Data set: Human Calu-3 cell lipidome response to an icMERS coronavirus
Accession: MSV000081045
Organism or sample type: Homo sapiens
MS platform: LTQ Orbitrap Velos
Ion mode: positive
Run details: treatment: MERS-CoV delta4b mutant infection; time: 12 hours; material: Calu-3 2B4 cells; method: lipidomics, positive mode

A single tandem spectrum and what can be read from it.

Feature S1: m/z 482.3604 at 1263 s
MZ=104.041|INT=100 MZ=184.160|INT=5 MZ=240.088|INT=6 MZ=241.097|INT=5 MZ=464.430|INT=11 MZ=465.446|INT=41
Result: Composition C24H53NO6P+; not identified further. This scan alone may not settle the call.
